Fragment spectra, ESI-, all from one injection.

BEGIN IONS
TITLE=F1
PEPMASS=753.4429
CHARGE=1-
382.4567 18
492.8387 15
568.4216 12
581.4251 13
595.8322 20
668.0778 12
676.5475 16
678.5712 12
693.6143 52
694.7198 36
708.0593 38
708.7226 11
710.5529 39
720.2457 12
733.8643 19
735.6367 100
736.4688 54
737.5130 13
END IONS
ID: Tentative composition C40H65O13-. This scan alone may not settle the call. Some main peaks are unassigned, so the spectrum may be mixed. Eluted at 6027 s. Energy setting: 35.

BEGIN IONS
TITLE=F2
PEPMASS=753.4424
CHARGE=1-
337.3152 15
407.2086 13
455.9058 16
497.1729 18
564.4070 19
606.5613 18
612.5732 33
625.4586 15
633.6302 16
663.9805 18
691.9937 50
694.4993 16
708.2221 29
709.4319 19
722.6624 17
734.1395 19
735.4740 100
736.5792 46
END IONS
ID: Tentative composition C40H65O13-. This scan alone may not settle the call. Some main peaks are unassigned, so the spectrum may be mixed. Eluted at 6030 s. Energy setting: 35.

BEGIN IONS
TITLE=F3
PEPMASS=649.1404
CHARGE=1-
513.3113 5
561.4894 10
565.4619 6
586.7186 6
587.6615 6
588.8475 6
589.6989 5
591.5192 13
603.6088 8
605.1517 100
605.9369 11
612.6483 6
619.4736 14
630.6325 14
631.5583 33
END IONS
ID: Tentative composition C29H29O17-. Eluted at 5995 s. Energy setting: 35.
Chance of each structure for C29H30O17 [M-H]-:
  Malonylapiin, O=C(O)CC(=O)OCC1OC(Oc2cc(O)c3c(=O)cc(-c4ccc(O)cc4)oc3c2)C(OC2OCC(O)(CO)C2O)C(O)C1O, p=0.15
  other, p=0.85
Peak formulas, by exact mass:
  605.1517 = C28H29O15- (loss of CO2)

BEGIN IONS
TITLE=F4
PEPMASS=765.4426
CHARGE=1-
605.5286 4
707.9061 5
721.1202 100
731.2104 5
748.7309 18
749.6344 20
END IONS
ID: Tentative composition C41H65O13-. This scan alone may not settle the call. Some main peaks are unassigned, so the spectrum may be mixed. Eluted at 6057 s. Energy setting: 35.

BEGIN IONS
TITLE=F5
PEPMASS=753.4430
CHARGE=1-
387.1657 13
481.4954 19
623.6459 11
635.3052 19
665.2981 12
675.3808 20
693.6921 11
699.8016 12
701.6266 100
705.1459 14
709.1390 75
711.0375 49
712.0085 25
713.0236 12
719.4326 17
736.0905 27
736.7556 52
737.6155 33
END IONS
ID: Tentative composition C40H65O13-. This scan alone may not settle the call. Some main peaks are unassigned, so the spectrum may be mixed. Eluted at 6036 s. Energy setting: 35.

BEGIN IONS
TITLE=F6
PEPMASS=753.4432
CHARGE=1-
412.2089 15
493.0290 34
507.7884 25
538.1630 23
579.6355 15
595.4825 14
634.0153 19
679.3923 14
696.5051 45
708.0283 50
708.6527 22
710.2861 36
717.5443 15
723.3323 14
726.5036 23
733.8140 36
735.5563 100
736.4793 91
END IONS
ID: Tentative composition C40H65O13-. This scan alone may not settle the call. Some main peaks are unassigned, so the spectrum may be mixed. Eluted at 6029 s. Energy setting: 35.

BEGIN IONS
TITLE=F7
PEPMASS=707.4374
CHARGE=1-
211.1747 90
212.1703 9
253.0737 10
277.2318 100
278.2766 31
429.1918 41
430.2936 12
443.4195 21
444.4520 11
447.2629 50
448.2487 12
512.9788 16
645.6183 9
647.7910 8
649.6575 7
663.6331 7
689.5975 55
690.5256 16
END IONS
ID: Tentative composition C39H63O11-. Another ion of the same compound would help confirm this. Some main peaks are unassigned, so the spectrum may be mixed. Eluted at 6029 s. Energy setting: 35.

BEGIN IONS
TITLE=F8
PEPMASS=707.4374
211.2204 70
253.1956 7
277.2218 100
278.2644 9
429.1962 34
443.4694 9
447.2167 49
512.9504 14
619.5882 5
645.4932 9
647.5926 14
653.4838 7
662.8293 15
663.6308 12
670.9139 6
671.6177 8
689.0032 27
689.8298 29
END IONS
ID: Tentative composition C39H63O11-. Another ion of the same compound would help confirm this. Some main peaks are unassigned, so the spectrum may be mixed. Eluted at 6024 s. Energy setting: 35.

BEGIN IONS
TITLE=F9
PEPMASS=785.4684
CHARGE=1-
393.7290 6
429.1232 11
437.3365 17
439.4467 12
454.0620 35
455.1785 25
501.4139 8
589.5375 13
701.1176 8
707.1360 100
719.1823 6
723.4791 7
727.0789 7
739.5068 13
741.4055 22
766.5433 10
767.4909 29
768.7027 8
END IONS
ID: Tentative composition C41H69O14-. Some main peaks are unassigned, so the spectrum may be mixed. Eluted at 6013 s. Energy setting: 35.

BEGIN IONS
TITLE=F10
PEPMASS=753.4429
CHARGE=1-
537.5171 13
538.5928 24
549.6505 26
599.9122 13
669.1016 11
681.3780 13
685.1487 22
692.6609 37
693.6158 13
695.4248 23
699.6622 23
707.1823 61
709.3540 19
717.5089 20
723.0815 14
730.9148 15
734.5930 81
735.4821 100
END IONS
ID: Tentative composition C40H65O13-. Some main peaks are unassigned, so the spectrum may be mixed. Eluted at 6026 s. Energy setting: 35.

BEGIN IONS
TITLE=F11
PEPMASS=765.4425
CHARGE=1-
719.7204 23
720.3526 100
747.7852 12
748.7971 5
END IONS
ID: Tentative composition C41H65O13-. This scan alone may not settle the call. Some main peaks are unassigned, so the spectrum may be mixed. Eluted at 6054 s. Energy setting: 35.

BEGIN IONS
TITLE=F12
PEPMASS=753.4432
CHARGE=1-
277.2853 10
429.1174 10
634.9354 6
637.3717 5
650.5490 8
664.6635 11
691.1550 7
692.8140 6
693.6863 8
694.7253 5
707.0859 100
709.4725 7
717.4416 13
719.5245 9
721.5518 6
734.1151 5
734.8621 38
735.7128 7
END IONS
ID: Tentative composition C40H65O13-. Some main peaks are unassigned, so the spectrum may be mixed. Eluted at 6058 s. Energy setting: 35.

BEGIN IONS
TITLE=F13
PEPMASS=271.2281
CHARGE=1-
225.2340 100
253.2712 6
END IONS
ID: Tentative composition C16H31O3-. Some main peaks are unassigned, so the spectrum may be mixed. Eluted at 6062 s. Energy setting: 35.

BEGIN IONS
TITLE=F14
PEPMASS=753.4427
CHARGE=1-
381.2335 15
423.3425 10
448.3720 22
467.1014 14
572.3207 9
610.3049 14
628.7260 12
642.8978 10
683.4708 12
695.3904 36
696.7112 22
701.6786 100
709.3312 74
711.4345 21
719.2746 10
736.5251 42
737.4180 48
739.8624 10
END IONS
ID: Tentative composition C40H65O13-. This scan alone may not settle the call. Some main peaks are unassigned, so the spectrum may be mixed. Eluted at 6038 s. Energy setting: 35.

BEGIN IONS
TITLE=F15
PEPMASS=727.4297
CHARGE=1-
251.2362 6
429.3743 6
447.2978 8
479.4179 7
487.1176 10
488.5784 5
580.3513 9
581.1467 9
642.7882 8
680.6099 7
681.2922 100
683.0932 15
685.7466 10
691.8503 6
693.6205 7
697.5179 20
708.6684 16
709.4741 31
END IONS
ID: Tentative composition C38H63O13-. Another ion of the same compound would help confirm this. Some main peaks are unassigned, so the spectrum may be mixed. Eluted at 5992 s. Energy setting: 35.

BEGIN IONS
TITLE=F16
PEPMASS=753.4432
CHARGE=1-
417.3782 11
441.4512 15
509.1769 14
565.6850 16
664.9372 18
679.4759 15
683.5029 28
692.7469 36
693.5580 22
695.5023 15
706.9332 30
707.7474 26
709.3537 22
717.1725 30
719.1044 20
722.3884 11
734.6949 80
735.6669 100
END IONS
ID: Tentative composition C40H65O13-. This scan alone may not settle the call. Some main peaks are unassigned, so the spectrum may be mixed. Eluted at 6028 s. Energy setting: 35.

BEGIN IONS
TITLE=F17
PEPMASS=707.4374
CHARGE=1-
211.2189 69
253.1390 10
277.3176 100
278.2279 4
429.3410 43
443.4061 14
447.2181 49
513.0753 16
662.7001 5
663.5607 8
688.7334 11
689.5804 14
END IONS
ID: Tentative composition C39H63O11-. Another ion of the same compound would help confirm this. Some main peaks are unassigned, so the spectrum may be mixed. Eluted at 6028 s. Energy setting: 35.

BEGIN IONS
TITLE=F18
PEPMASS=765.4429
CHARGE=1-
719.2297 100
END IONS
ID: Tentative composition C41H65O13-. This scan alone may not settle the call. Some main peaks are unassigned, so the spectrum may be mixed. Eluted at 6051 s. Energy setting: 35.

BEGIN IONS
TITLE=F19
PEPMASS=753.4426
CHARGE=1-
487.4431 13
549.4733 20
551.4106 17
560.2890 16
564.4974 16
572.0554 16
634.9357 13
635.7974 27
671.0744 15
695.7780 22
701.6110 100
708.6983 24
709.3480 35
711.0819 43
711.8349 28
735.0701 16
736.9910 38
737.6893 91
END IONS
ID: Tentative composition C40H65O13-. Some main peaks are unassigned, so the spectrum may be mixed. Eluted at 6035 s. Energy setting: 35.

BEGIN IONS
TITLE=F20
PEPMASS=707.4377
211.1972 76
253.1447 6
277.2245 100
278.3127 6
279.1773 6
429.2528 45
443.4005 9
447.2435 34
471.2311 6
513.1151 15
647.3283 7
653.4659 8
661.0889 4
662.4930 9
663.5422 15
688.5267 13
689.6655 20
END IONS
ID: Tentative composition C39H63O11-. Another ion of the same compound would help confirm this. Some main peaks are unassigned, so the spectrum may be mixed. Eluted at 6025 s. Energy setting: 35.

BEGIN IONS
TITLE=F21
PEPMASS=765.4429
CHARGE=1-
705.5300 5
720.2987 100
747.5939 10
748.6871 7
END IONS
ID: Tentative composition C41H65O13-. This scan alone may not settle the call. Some main peaks are unassigned, so the spectrum may be mixed. Eluted at 6052 s. Energy setting: 35.

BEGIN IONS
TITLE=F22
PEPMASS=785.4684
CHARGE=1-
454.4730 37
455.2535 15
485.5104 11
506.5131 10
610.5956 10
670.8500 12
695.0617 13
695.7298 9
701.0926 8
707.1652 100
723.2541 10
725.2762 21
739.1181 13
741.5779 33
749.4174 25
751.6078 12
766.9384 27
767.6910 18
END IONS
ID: Tentative composition C41H69O14-. Some main peaks are unassigned, so the spectrum may be mixed. Eluted at 6012 s. Energy setting: 35.

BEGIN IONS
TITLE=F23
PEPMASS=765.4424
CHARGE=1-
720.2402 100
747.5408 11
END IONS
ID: Tentative composition C41H65O13-. This scan alone may not settle the call. Some main peaks are unassigned, so the spectrum may be mixed. Eluted at 6049 s. Energy setting: 35.

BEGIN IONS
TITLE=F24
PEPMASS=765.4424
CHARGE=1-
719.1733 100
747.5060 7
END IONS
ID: Tentative composition C41H65O13-. This scan alone may not settle the call. Some main peaks are unassigned, so the spectrum may be mixed. Eluted at 6048 s. Energy setting: 35.

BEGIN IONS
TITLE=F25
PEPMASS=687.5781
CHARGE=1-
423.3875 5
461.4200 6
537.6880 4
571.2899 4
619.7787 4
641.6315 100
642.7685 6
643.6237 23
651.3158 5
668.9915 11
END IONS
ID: Tentative composition C40H79O8-. Some main peaks are unassigned, so the spectrum may be mixed. Eluted at 6049 s. Energy setting: 35.

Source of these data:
Listed for the study as a whole: Petroselinum crispum, blank sample
Acquired on: LTQ-FT (Thermo Fisher Scientific)
Run details: tissue: shoot; treatment: greenhouse grown, 15N labeled; organism: Petroselinum crispum; cultivar: Paramount
Title: LC-MS analysis of parsley
Accession: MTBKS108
